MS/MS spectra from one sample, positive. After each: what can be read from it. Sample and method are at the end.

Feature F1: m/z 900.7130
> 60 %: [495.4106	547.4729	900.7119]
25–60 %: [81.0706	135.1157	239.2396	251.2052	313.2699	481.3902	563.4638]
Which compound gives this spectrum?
Low-mass fragments fit 81.0706 C6H9+. Formula: undetermined. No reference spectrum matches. tR 18.6 min.

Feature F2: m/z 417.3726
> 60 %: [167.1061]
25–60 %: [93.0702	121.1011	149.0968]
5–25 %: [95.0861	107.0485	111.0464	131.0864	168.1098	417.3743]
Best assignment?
Ion formula probably C28H49O2+. Confidence 0.53. tR 18.7 min.
Annotated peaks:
  417.3743 C28H49O2+ precursor
  167.1061 C10H15O2+
  149.0968 C10H13O+
  131.0864 C10H11+
  107.0485 C7H7O+
  95.0861 C7H11+
  93.0702 C7H9+

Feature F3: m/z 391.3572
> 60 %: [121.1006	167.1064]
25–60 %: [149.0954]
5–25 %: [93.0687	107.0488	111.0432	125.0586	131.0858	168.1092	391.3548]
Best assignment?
Formula candidates: C26H47O2+ 0.78. Under C26H47O2+: peaks explained: 167.1064 C10H15O2+, 149.0954 C10H13O+, 131.0858 C10H11+, 125.0586 C7H9O2+, 111.0432 C6H7O2+, 107.0488 C7H7O+, 93.0687 C7H9+. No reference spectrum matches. tR 18.7 min.

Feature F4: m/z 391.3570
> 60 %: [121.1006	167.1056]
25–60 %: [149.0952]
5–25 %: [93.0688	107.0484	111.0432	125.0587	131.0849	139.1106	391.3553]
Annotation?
Formula candidates: C26H47O2+ 0.71. Under C26H47O2+: main product ions: 167.1056 C10H15O2+, 149.0952 C10H13O+, 139.1106 C9H15O+, 131.0849 C10H11+, 125.0587 C7H9O2+, 111.0432 C6H7O2+, 107.0484 C7H7O+, 93.0688 C7H9+. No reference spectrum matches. tR 18.7 min.

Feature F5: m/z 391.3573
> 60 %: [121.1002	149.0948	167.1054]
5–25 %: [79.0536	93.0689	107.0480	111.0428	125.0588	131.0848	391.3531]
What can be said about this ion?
Formula candidates: C26H47O2+ 0.80. Under C26H47O2+: peaks explained: 167.1054 C10H15O2+, 149.0948 C10H13O+, 131.0848 C10H11+, 125.0588 C7H9O2+, 111.0428 C6H7O2+, 107.0480 C7H7O+, 93.0689 C7H9+, 79.0536 C6H7+. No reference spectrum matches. tR 18.7 min.

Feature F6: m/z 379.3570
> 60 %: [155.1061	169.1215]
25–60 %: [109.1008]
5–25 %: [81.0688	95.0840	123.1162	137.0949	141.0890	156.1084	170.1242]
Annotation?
Formula candidates: C25H47O2+ 0.77. Under C25H47O2+: fragments: 169.1215 C10H17O2+, 155.1061 C9H15O2+, 141.0890 C8H13O2+, 137.0949 C9H13O+, 123.1162 C9H15+, 109.1008 C8H13+, 95.0840 C7H11+, 81.0688 C6H9+. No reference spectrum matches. tR 18.7 min.

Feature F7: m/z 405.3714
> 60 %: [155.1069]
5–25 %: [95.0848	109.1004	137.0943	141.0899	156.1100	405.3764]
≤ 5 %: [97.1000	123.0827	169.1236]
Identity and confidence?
Formula candidates: C27H49O2+ 0.85. Under C27H49O2+: fragments: 155.1069 C9H15O2+, 141.0899 C8H13O2+, 137.0943 C9H13O+, 109.1004 C8H13+, 95.0848 C7H11+. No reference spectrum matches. tR 18.8 min.

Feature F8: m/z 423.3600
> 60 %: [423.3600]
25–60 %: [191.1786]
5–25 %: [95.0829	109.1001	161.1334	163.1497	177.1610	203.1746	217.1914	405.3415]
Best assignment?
Ion formula probably C30H47O+. tR 18.9 min.

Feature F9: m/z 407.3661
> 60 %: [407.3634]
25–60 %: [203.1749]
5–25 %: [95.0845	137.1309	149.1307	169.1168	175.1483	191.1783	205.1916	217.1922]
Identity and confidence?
Ion C30H47+, likely [M+H-2H2O]+ of C30H50O2; structure open. Confidence 0.75. tR 19.0 min.
Annotated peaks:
  407.3634 C30H47+ precursor
  217.1922 C16H25+
  191.1783 C14H23+
  175.1483 C13H19+
  137.1309 C10H17+
  95.0845 C7H11+

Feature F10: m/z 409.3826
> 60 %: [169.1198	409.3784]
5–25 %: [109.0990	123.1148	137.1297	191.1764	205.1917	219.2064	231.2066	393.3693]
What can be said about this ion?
Ion formula C30H49+; adduct and structure open. A better scan would help confirm this. Much of the strong signal is not assigned to this ion. tR 19.0 min.

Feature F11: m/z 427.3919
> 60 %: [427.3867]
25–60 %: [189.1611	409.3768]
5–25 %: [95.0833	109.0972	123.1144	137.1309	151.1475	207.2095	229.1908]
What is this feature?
Formula: undetermined. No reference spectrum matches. tR 19.0 min.

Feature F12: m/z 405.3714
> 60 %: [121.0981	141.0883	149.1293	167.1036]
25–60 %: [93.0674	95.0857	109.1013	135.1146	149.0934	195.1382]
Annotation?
Formula: undetermined. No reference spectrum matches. tR 19.0 min.

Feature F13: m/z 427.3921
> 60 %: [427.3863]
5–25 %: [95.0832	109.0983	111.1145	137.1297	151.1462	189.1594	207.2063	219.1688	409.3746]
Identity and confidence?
Formula: undetermined. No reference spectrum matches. tR 19.1 min.

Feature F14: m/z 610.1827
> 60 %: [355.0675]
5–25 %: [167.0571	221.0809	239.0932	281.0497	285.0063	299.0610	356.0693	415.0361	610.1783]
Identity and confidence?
Likely siloxane background ion. Confidence 0.95. tR 19.1 min.

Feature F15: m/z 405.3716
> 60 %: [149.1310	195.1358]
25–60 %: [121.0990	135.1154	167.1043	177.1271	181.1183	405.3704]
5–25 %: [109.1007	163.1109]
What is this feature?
Formula candidates: C27H49O2+ 0.67. Under C27H49O2+: assigned ions: 195.1358 C12H19O2+, 177.1271 C12H17O+, 163.1109 C11H15O+, 135.1154 C10H15+, 109.1007 C8H13+. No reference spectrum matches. tR 19.1 min.

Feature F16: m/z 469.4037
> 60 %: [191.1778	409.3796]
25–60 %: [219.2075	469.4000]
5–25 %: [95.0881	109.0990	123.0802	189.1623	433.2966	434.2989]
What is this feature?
Ion C32H53O2+, likely [M+H]+ of C32H52O2; structure open. A better scan would help confirm this. Confidence 0.83. tR 19.1 min.
Structure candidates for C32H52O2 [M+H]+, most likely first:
  beta-amyrin acetate, CC(=O)OC1CCC2(C)C(CCC3(C)C2CC=C2C4CC(C)(C)CCC4(C)CCC23C)C1(C)C: 0.06
  CC(=O)OC1CCC2(C)C(CCC3(C)C2CC=C2C4C(C)C(C)CCC4(C)CCC23C)C1(C)C: 0.06
  something else: 0.88
Annotated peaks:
  469.4000 C32H53O2+ precursor
  409.3796 C30H49+ (loss of C2H4O2)
  191.1778 C14H23+
  189.1623 C14H21+
  123.0802 C8H11O+

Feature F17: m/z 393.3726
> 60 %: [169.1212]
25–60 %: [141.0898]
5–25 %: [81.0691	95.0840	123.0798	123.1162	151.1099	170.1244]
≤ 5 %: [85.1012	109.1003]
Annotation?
Ion C26H49O2+, likely [M+H]+ of C26H48O2; structure open. Class: Fatty Acyls. A better scan would help confirm this. Confidence 0.73. tR 19.2 min.
Annotated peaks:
  169.1212 C10H17O2+
  151.1099 C10H15O+
  141.0898 C8H13O2+
  123.1162 C9H15+
  123.0798 C8H11O+
  95.0840 C7H11+
  81.0691 C6H9+

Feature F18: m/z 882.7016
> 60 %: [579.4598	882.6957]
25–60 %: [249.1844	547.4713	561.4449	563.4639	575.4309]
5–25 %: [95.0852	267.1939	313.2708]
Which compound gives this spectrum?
Formula: undetermined. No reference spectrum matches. tR 19.2 min.

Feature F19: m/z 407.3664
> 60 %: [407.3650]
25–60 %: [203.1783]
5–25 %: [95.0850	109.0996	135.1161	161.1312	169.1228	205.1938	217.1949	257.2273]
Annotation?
Ion C30H47+, likely [M+H-2H2O]+ of C30H50O2; structure open. Confidence 0.75. tR 19.2 min.
Annotated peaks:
  407.3650 C30H47+ precursor
  257.2273 C19H29+
  217.1949 C16H25+
  205.1938 C15H25+
  203.1783 C15H23+
  135.1161 C10H15+
  109.0996 C8H13+
  95.0850 C7H11+

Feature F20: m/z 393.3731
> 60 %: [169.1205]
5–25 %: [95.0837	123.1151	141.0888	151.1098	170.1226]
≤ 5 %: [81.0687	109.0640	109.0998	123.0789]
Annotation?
Ion C26H49O2+, likely [M+H]+ of C26H48O2; structure open. Class: Fatty Acyls. Confidence 0.77. tR 19.3 min.
Annotated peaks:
  169.1205 C10H17O2+
  151.1098 C10H15O+
  123.1151 C9H15+
  95.0837 C7H11+
  81.0687 C6H9+

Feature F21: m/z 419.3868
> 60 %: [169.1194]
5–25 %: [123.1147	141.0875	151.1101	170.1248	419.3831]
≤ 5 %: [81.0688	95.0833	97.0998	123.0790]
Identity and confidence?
Formula candidates: C26H52NaO2+ 0.08. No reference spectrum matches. tR 19.3 min.

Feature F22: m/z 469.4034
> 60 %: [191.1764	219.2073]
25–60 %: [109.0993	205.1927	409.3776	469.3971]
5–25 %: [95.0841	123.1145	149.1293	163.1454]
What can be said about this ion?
Ion formula C32H53O2+; adduct and structure open. A better scan would help confirm this. Much of the strong signal is not assigned to this ion. tR 19.3 min.

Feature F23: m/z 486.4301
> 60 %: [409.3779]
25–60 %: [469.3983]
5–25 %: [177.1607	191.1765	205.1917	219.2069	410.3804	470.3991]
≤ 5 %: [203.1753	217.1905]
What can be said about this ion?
Ion formula probably C32H56NO2+. Another ion of the same compound would help confirm this. Confidence 0.77. tR 19.3 min.
Annotated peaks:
  469.3983 C32H53O2+ (loss of NH3)
  409.3779 C30H49+ (loss of C2H7NO2)

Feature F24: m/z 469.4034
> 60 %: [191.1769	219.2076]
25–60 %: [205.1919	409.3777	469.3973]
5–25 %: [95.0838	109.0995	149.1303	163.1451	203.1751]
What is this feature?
Ion formula C32H53O2+; adduct and structure open. A better scan would help confirm this. Confidence 0.96. tR 19.3 min.
Structure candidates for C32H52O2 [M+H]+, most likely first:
  beta-amyrin acetate, CC(=O)OC1CCC2(C)C(CCC3(C)C2CC=C2C4CC(C)(C)CCC4(C)CCC23C)C1(C)C: 0.06
  CC(=O)OC1CCC2(C)C(CCC3(C)C2CC=C2C4C(C)C(C)CCC4(C)CCC23C)C1(C)C: 0.06
  something else: 0.88
Annotated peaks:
  409.3777 C30H49+ (loss of C2H4O2)
  191.1769 C14H23+
  109.0995 C8H13+
  95.0838 C7H11+

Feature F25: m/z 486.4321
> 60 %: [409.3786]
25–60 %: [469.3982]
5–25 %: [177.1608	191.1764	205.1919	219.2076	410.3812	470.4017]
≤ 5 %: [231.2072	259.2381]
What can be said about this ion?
Ion formula probably C32H56NO2+. Another ion of the same compound would help confirm this. Confidence 0.85. tR 19.3 min.
Annotated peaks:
  469.3982 C32H53O2+ (loss of NH3)
  409.3786 C30H49+ (loss of C2H7NO2)

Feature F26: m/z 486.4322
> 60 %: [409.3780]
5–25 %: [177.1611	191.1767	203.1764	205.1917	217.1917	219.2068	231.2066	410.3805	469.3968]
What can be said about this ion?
Ion formula probably C32H56NO2+. Another ion of the same compound would help confirm this. tR 19.4 min.

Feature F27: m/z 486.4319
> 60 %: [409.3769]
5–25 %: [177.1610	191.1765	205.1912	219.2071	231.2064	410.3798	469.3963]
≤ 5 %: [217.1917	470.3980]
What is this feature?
Ion formula probably C32H56NO2+. Another ion of the same compound would help confirm this. Much of the strong signal is not assigned to this ion. tR 19.4 min.

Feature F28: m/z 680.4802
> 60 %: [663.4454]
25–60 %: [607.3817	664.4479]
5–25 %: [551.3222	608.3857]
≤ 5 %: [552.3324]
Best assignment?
Tentatively Tris(2,4-di-tert-butylphenyl)phosphate, CC(C)(C)c1ccc(OP(=O)(Oc2ccc(C(C)(C)C)cc2C(C)(C)C)Oc2ccc(C(C)(C)C)cc2C(C)(C)C)c(C(C)(C)C)c1 (C42H63O4P, [M+NH4]+). A better scan would help confirm this. Confidence 0.68. tR 19.4 min.
Structure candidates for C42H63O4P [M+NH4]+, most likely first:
  Tris(2,4-di-tert-butylphenyl)phosphate, CC(C)(C)c1ccc(OP(=O)(Oc2ccc(C(C)(C)C)cc2C(C)(C)C)Oc2ccc(C(C)(C)C)cc2C(C)(C)C)c(C(C)(C)C)c1: 0.68
  something else: 0.32
Annotated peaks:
  663.4454 C42H64O4P+ (loss of NH3)
  551.3222 C34H48O4P+

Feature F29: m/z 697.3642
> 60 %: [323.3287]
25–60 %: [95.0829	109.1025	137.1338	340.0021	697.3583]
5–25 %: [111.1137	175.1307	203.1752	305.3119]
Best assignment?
Low-mass fragments fit 137.1338 C10H17+, 109.1025 C8H13+. Formula: undetermined. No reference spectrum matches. tR 19.4 min.

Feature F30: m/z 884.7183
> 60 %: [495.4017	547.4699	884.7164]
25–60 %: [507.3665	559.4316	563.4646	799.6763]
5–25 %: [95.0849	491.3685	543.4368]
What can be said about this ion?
Formula: undetermined. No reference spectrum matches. tR 19.4 min.

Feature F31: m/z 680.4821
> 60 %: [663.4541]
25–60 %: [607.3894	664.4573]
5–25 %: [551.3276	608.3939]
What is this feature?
Tentatively Tris(2,4-di-tert-butylphenyl)phosphate, CC(C)(C)c1ccc(OP(=O)(Oc2ccc(C(C)(C)C)cc2C(C)(C)C)Oc2ccc(C(C)(C)C)cc2C(C)(C)C)c(C(C)(C)C)c1 (C42H63O4P, [M+NH4]+). Confidence 0.67. tR 19.5 min.
Structure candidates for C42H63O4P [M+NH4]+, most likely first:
  Tris(2,4-di-tert-butylphenyl)phosphate, CC(C)(C)c1ccc(OP(=O)(Oc2ccc(C(C)(C)C)cc2C(C)(C)C)Oc2ccc(C(C)(C)C)cc2C(C)(C)C)c(C(C)(C)C)c1: 0.67
  something else: 0.33
Annotated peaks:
  663.4541 C42H64O4P+ (loss of NH3)
  607.3894 C38H56O4P+ (loss of C4H11N)
  551.3276 C34H48O4P+

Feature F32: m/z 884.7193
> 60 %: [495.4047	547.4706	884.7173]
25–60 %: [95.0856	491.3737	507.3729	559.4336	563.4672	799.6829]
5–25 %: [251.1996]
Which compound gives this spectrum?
Formula: undetermined. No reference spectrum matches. tR 19.5 min.

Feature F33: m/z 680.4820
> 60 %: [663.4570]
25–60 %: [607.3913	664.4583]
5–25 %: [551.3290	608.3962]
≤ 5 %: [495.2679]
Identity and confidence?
Tentatively Tris(2,4-di-tert-butylphenyl)phosphate, CC(C)(C)c1ccc(OP(=O)(Oc2ccc(C(C)(C)C)cc2C(C)(C)C)Oc2ccc(C(C)(C)C)cc2C(C)(C)C)c(C(C)(C)C)c1 (C42H63O4P, [M+NH4]+). Confidence 0.67. tR 19.5 min.
Structure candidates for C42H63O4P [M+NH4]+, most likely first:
  Tris(2,4-di-tert-butylphenyl)phosphate, CC(C)(C)c1ccc(OP(=O)(Oc2ccc(C(C)(C)C)cc2C(C)(C)C)Oc2ccc(C(C)(C)C)cc2C(C)(C)C)c(C(C)(C)C)c1: 0.67
  something else: 0.33
Annotated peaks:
  663.4570 C42H64O4P+ (loss of NH3)
  607.3913 C38H56O4P+ (loss of C4H11N)
  551.3290 C34H48O4P+

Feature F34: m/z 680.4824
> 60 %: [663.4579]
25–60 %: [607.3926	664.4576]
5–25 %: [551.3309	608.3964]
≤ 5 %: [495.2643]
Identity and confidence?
Tentatively Tris(2,4-di-tert-butylphenyl)phosphate, CC(C)(C)c1ccc(OP(=O)(Oc2ccc(C(C)(C)C)cc2C(C)(C)C)Oc2ccc(C(C)(C)C)cc2C(C)(C)C)c(C(C)(C)C)c1 (C42H63O4P, [M+NH4]+). Confidence 0.67. tR 19.5 min.
Structure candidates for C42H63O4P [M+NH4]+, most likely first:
  Tris(2,4-di-tert-butylphenyl)phosphate, CC(C)(C)c1ccc(OP(=O)(Oc2ccc(C(C)(C)C)cc2C(C)(C)C)Oc2ccc(C(C)(C)C)cc2C(C)(C)C)c(C(C)(C)C)c1: 0.67
  something else: 0.33
Annotated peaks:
  663.4579 C42H64O4P+ (loss of NH3)
  607.3926 C38H56O4P+ (loss of C4H11N)
  551.3309 C34H48O4P+

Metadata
Species: Euphorbia milii
Instrument: Maxis II q-TOF
Preparation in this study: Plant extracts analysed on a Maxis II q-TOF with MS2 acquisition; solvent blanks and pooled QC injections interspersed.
Title: Various plant parts
